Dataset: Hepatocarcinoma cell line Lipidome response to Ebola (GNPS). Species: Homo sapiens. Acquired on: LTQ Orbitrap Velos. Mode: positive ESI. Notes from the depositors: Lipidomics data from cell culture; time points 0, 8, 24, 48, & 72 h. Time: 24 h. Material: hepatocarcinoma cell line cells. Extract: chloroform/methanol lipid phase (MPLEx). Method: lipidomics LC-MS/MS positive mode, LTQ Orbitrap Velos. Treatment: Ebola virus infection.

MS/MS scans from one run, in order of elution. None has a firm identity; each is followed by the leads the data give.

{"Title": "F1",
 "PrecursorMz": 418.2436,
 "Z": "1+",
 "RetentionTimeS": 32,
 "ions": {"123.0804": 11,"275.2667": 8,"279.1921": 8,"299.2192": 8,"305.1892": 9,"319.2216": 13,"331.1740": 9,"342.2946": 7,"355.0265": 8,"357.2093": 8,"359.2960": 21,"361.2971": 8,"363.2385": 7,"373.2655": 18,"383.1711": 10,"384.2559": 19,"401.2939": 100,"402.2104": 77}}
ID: Precursor loses H2S to 384.2559. By mass alone: 123.0804 C8H11O+. No confident formula. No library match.

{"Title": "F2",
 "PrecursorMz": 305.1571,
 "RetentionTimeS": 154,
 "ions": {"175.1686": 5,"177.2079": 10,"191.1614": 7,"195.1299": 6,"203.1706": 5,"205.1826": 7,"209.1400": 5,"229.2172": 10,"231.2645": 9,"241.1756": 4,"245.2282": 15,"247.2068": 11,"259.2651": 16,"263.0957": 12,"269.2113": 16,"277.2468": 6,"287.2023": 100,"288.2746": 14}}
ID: Ion formula probably C12H26NaO7+. Another ion of the same compound would help confirm this. Much of the strong signal is not assigned to this ion.

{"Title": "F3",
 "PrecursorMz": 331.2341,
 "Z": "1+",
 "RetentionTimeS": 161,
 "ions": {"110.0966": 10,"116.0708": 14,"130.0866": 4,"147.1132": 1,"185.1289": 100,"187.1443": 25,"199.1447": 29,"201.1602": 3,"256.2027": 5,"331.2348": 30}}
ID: By mass alone: 116.0708 C5H10NO2+, 110.0966 C7H12N+. Ranked ion formulas (unconfirmed): C15H31N4O4+ 0.15. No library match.

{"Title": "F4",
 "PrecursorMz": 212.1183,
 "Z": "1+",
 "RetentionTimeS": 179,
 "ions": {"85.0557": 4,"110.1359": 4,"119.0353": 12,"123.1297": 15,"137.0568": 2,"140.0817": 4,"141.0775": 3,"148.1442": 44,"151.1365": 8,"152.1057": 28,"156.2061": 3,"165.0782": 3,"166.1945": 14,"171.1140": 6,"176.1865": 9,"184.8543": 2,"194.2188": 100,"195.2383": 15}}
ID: No confident formula. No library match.

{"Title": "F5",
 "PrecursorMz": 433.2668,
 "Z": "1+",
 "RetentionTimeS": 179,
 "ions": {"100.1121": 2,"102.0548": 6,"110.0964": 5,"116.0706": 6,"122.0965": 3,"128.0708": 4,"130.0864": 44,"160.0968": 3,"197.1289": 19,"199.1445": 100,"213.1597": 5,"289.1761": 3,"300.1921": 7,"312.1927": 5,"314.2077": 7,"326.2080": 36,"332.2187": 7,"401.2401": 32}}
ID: By mass alone: 130.0864 C6H12NO2+, 116.0706 C5H10NO2+, 102.0548 C4H8NO2+. Ranked ion formulas (unconfirmed): C22H38N2NaO5+ 0.12. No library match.

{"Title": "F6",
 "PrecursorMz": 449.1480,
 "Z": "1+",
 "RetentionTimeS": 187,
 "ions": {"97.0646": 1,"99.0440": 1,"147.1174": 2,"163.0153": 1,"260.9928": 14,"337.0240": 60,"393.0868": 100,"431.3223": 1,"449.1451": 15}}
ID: Precursor loses C4H8 to 393.0868. Ranked ion formulas (unconfirmed): C19H31O8P2+ 0.43; C24H27NaO5P+ 0.15. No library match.

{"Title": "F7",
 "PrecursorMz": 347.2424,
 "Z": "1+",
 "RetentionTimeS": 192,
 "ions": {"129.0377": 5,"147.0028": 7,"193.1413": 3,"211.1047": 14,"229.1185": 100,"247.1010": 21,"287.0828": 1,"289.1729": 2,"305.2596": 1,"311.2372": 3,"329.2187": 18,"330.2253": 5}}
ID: Ion formula C18H35O6+; adduct and structure open. This scan alone may not settle the call. Much of the strong signal is not assigned to this ion.

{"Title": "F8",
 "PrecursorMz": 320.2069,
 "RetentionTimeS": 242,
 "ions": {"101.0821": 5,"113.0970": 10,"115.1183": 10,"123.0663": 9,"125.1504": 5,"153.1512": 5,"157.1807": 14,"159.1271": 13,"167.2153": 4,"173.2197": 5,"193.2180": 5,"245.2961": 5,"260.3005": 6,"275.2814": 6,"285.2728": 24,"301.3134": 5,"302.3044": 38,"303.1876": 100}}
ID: Ion formula probably C15H30NO6+. This scan alone may not settle the call. Much of the strong signal is not assigned to this ion.
